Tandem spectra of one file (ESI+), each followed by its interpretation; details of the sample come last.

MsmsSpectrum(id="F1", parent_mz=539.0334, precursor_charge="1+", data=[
    (148.0117, 5),
    (243.0882, 5),
    (251.0637, 8),
    (252.9953, 19),
    (268.1289, 9, "C15H19NNaO2+"),
    (270.0742, 6),
    (313.0836, 9),
    (314.1844, 7),
    (361.1070, 7),
    (363.0073, 8),
    (393.0178, 67),
    (409.1028, 6),
    (503.0549, 60, "C20H20N2NaO8S2+ (loss of HCl)"),
    (539.0339, 100, "precursor")
])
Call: C20H21ClN2NaO8S2+; most likely C20H21ClN2O8S2 as [M+Na]+. No structure assigned. Another ion of the same compound would help confirm this. RT 4.4 min.

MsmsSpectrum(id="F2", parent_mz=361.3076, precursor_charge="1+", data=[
    (43.0167, 6),
    (60.0440, 43, "C2H6NO+"),
    (70.0284, 24, "C3H4NO+"),
    (87.0546, 39, "C3H7N2O+"),
    (88.0387, 100, "C3H6NO2+"),
    (118.0484, 7),
    (238.2534, 6, "C16H32N+"),
    (266.2471, 24, "C17H32NO+ (loss of C2H9NO3)"),
    (284.2570, 11, "C17H34NO2+ (loss of C2H7NO2)"),
    (290.2473, 17, "C19H32NO+ (loss of H9NO3)"),
    (308.2586, 16, "C19H34NO2+ (loss of 2 H2O + NH3)"),
    (326.2682, 9, "C19H36NO3+ (loss of H2O + NH3)"),
    (343.2972, 8),
    (361.3050, 51, "precursor")
])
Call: C19H41N2O4+; most likely C19H40N2O4 as [M+H]+. No structure assigned. This scan alone may not settle the call. RT 4.5 min.

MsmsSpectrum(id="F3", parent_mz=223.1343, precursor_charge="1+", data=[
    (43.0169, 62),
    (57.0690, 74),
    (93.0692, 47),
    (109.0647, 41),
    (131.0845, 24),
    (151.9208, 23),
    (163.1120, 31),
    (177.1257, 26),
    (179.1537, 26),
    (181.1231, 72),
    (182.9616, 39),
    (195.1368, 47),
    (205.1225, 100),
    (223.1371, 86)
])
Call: Losses from the precursor: H2O to 205.1225, CO to 195.1368, C2H2O to 181.1231, C2H4O2 to 163.1120. By mass alone: 163.1120 C11H15O+, 109.0647 C7H9O+, 57.0690 C4H9+. RT 4.6 min.

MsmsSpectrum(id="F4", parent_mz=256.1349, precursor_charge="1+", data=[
    (41.0380, 16, "C3H5+"),
    (69.0691, 100, "C5H9+"),
    (118.0640, 6, "C8H8N+"),
    (130.0652, 13, "C9H8N+"),
    (142.0650, 9, "C10H8N+"),
    (144.0819, 12),
    (146.0594, 83, "C9H8NO+"),
    (158.0594, 7, "C10H8NO+ (loss of C6H10O)"),
    (162.0558, 4),
    (170.0606, 5),
    (196.1119, 15, "C14H14N+ (loss of C2H4O2)"),
    (200.0704, 14, "C12H10NO2+ (loss of C4H8)"),
    (214.1230, 19, "C14H16NO+ (loss of C2H2O)"),
    (256.1332, 39, "precursor")
])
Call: C16H18NO2+; most likely C16H17NO2 as [M+H]+. No structure assigned. RT 4.3 min.
Candidates for C16H17NO2 [M+H]+, with the chance of each: 3-acetonylidene-7-prenylindolin-2-one, CC(=O)C=C1C(=O)Nc2c(CC=C(C)C)cccc21, p=0.08 | 3-[1-(3-methylbut-2-enyl)indol-3-yl]prop-2-enoic acid, CC(C)=CCn1cc(C=CC(=O)O)c2ccccc21, p=0.07 | other, p=0.85

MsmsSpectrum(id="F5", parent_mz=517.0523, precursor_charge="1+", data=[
    (231.0143, 100, "C9H11O3S2+"),
    (287.0428, 77),
    (424.1033, 71, "C19H22NO8S+ (loss of CClNS)"),
    (451.0897, 5, "C20H20ClN2O8+ (loss of H2S2)"),
    (489.0559, 22, "C19H22ClN2O7S2+ (loss of CO)"),
    (517.0499, 9, "precursor")
])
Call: C20H22ClN2O8S2+; most likely C20H21ClN2O8S2 as [M+H]+. No structure assigned. This scan alone may not settle the call. RT 4.4 min.
Candidates for C20H21ClN2O8S2 [M+H]+, with the chance of each: COc1ccc(C2SSC34CC5(O)C(Cl)C=CC(O)C5ON3C(=O)C2NC4=O)c(O)c1OC, p=0.29 | COc1cc(C2SSC34CC5(O)C(Cl)C=CC(O)C5ON3C(=O)C2NC4=O)cc(O)c1OC, p=0.05 | COc1cc(OC)c(O)c(C2SSC34CC5(O)C(Cl)C=CC(O)C5ON3C(=O)C2NC4=O)c1, p=0.04 | other, p=0.62

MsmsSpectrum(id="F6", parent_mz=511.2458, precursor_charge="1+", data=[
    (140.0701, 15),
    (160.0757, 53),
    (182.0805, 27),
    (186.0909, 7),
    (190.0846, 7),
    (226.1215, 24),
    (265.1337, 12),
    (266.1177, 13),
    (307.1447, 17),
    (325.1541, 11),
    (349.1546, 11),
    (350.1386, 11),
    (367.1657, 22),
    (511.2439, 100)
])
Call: Unknown. RT 4.2 min.

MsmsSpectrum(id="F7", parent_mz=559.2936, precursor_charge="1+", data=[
    (72.0797, 10, "C4H10N+"),
    (98.0592, 7, "C5H8NO+"),
    (105.0692, 100, "C8H9+"),
    (106.0644, 77, "C7H8N+"),
    (116.0700, 45, "C5H10NO2+"),
    (131.0490, 100, "C9H7O+"),
    (132.0446, 7, "C8H6NO+"),
    (148.0752, 23, "C9H10NO+"),
    (189.1014, 6, "C11H13N2O+"),
    (190.0856, 7, "C11H12NO2+"),
    (206.1177, 29, "C12H16NO2+"),
    (236.1066, 9, "C16H14NO+"),
    (278.1177, 6, "C18H16NO2+"),
    (279.1123, 6, "C17H15N2O2+")
])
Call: Best ion formula, uncertain: C32H39N4O5+. RT 4.4 min.

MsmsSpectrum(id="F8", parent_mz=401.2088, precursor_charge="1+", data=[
    (69.0712, 4),
    (144.0814, 7, "C10H10N+"),
    (146.0593, 8, "C9H8NO+"),
    (173.1078, 4, "C11H13N2+"),
    (184.0606, 4, "C8H10NO4+"),
    (196.1154, 4),
    (200.1436, 68, "C14H18N+"),
    (212.1441, 59),
    (217.0972, 12, "C12H13N2O2+"),
    (256.1334, 100, "C16H18NO2+"),
    (268.1330, 9, "C17H18NO2+"),
    (285.1595, 29, "C17H21N2O2+"),
    (401.2057, 4, "precursor")
])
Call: Best ion formula, uncertain: C22H29N2O5+. RT 4.5 min.

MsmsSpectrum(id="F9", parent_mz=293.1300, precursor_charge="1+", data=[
    (41.0382, 80, "C3H5+"),
    (53.0384, 24, "C4H5+"),
    (55.0538, 65, "C4H7+"),
    (67.0536, 73, "C5H7+"),
    (69.0691, 100, "C5H9+"),
    (79.0537, 45, "C6H7+"),
    (81.0697, 58, "C6H9+"),
    (91.0533, 38, "C7H7+"),
    (107.0482, 27, "C7H7O+"),
    (117.0697, 43, "C9H9+"),
    (127.0535, 46, "C10H7+"),
    (144.0802, 47, "C10H10N+"),
    (172.0752, 49, "C11H10NO+"),
    (199.0862, 31, "C12H11N2O+ (loss of C6H6O)")
])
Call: Best ion formula, uncertain: C18H17N2O2+. RT 4.6 min.
Candidates for C18H16N2O2 [M+H]+, with the chance of each: 4-({5-[(4-hydroxyphenyl)methyl]pyrazin-2-yl}methyl)phenol, Oc1ccc(Cc2cnc(Cc3ccc(O)cc3)cn2)cc1, p=0.40 | other, p=0.60

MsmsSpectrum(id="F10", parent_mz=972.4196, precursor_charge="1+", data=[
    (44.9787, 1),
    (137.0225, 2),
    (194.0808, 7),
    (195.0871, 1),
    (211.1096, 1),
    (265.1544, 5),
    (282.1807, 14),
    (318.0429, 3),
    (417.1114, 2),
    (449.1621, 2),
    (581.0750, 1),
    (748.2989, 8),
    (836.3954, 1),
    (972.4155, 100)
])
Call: No annotation. RT 4.5 min.

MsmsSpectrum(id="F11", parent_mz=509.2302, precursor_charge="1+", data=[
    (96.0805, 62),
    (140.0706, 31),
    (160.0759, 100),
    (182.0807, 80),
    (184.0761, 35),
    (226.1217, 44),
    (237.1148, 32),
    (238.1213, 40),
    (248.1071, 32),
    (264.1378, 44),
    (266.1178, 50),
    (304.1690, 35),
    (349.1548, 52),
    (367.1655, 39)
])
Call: Formula candidates: C28H33N2O7+ (100% of fragment height). By mass alone: 140.0706 C7H10NO2+, 96.0805 C6H10N+. RT 4.2 min.

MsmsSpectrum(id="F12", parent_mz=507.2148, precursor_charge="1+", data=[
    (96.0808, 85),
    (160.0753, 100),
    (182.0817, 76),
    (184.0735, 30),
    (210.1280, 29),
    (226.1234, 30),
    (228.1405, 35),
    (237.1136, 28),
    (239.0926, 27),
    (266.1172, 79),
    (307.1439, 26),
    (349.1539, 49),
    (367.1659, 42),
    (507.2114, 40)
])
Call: By mass alone: 96.0808 C6H10N+. RT 4.4 min.

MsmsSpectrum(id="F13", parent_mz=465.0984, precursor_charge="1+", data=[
    (126.9839, 72, "C5H3O2S+"),
    (194.0802, 26, "C10H12NO3+"),
    (220.0607, 50, "C11H10NO4+"),
    (221.0679, 51, "C11H11NO4+•"),
    (222.0758, 47, "C11H12NO4+"),
    (232.0596, 18, "C12H10NO4+"),
    (248.0555, 100, "C12H10NO5+"),
    (291.0976, 34, "C14H15N2O5+"),
    (307.0931, 19, "C14H15N2O6+"),
    (329.0753, 19, "C16H13N2O6+"),
    (330.0973, 33, "C17H16NO6+"),
    (331.0928, 20, "C16H15N2O6+"),
    (335.0693, 18, "C15H15N2O5S+"),
    (447.0848, 29, "C20H19N2O8S+ (loss of H2O)")
])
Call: C20H21N2O9S+; most likely C20H20N2O9S as [M+H]+. No structure assigned. RT 4.5 min.

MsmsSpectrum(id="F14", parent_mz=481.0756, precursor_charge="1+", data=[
    (120.0431, 58, "C7H6NO+"),
    (136.0375, 32),
    (148.0382, 30, "C8H6NO2+"),
    (166.0865, 36, "C9H12NO2+"),
    (192.0643, 29, "C10H10NO3+"),
    (205.0493, 29, "C11H9O4+"),
    (206.0440, 34, "C10H8NO4+"),
    (220.0614, 42, "C14H8N2O+•"),
    (221.0684, 67, "C11H11NO4+•"),
    (222.0759, 100, "C11H12NO4+"),
    (233.0300, 29, "C9H13O3S2+"),
    (245.0708, 65, "C16H9N2O+"),
    (248.0557, 39),
    (277.0816, 28)
])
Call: Best ion formula, uncertain: C20H21N2O8S2+. RT 4.5 min.
Candidates for C20H20N2O8S2 [M+H]+, with the chance of each: Dithioaspergillazine A, COc1ccc2cc(NC(=O)C34CC5(O)C(C=CC(O)C5ON3)SS4)c(=O)oc2c1OC, p=0.22 | COc1ccc2cc(NC(=O)C3NOC4C(O)C=CC5SSC3C54O)c(=O)oc2c1OC, p=0.11 | other, p=0.67

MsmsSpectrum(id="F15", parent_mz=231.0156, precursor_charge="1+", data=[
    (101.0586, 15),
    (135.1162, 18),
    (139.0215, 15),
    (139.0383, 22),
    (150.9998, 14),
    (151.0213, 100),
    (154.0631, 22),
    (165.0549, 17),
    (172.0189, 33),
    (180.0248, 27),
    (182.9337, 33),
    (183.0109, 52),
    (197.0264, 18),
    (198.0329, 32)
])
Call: Losses from the precursor: H2S to 197.0264, CH4S to 183.0109. RT 4.4 min.

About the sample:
Organisms in the study include: Aspergillus parvulus, Aspergillus christenseniae, Talaromyces islandicus, Penicillium cf. griseofulvum
Mass spectrometer: 6545 Q-TOF LC/MS
Study: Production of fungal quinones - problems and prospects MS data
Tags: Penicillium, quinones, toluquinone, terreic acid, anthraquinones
